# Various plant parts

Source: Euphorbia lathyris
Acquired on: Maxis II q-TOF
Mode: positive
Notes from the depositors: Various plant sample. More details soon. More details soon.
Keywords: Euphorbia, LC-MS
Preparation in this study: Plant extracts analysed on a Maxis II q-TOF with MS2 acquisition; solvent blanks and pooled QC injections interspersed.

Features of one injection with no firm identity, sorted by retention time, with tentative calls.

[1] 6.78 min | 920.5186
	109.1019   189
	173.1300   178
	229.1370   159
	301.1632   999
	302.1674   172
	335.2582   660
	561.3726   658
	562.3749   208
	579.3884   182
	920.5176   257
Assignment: No formula scored well. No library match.

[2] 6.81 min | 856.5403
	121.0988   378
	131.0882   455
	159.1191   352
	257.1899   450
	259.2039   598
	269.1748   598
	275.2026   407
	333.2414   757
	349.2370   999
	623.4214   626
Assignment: No formula scored well. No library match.

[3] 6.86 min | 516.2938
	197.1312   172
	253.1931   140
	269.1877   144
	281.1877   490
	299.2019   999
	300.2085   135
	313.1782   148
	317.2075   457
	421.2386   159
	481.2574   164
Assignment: Likely formula C29H38O7 ([M+NH4]+, ion C29H42NO7+).
Peak assignments: 197.1312: C15H17+ | 253.1931: C19H25+ | 269.1877: C19H25O+ | 281.1877: C20H25O+ | 300.2085: C20H28O2+• | 313.1782: C20H25O3+ | 317.2075: C20H29O3+ loss of C9H13NO4 | 481.2574: C29H37O6+ loss of H2O + NH3
Chance of each structure for C29H38O7 [M+NH4]+: CC(=O)OC12CC(C)C(OC(=O)c3ccccc3)C1C=C(C)C(O)CC(=O)C(C)(C)C=CC(C)C2O 0.07 | CC(=O)OC1C(C)C=CC(C)(C)C(=O)CC(O)C(C)=CC2C(OC(=O)c3ccccc3)C(C)CC21O 0.06 | something else 0.87

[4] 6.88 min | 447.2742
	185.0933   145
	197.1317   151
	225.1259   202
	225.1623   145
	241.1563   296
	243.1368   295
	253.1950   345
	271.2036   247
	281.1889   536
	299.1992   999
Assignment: Likely formula C26H38O6 ([M+H]+, ion C26H39O6+). Class: Prenol lipids.
Peak assignments: 197.1317: C15H17+ | 225.1259: C16H17O+ | 225.1623: C17H21+ | 241.1563: C17H21O+ | 243.1368: C16H19O2+ | 253.1950: C19H25+ loss of C7H14O6 | 271.2036: C19H27O+ loss of C7H12O5 | 281.1889: C20H25O+ loss of C6H14O5 | 299.1992: C20H27O2+ loss of C6H12O4

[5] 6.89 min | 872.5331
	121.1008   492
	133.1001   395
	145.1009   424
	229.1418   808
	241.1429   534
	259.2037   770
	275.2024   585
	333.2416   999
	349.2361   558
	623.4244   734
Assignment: Fragments with one fitting formula: 145.1009 C11H13+. No formula scored well. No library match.

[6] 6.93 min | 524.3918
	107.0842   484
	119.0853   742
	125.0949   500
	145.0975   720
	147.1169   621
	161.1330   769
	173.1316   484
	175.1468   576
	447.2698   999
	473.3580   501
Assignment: Composition C30H54NO6+; not identified further. This scan alone may not settle the call.

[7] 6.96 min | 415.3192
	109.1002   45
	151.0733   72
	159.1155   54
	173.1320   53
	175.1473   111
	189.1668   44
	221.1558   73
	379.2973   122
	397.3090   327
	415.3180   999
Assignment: Likely formula C27H42O3 ([M+H]+, ion C27H43O3+).
Peak assignments: 109.1002: C8H13+ | 159.1155: C12H15+ | 173.1320: C13H17+ | 175.1473: C13H19+ | 379.2973: C27H39O+ loss of 2 H2O | 397.3090: C27H41O2+ loss of H2O | 415.3180: precursor

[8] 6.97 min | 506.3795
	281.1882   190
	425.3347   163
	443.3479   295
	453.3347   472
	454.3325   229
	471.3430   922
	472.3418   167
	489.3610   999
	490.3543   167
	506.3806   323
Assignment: Ion formula probably C30H52NO5+. This scan alone may not settle the call.
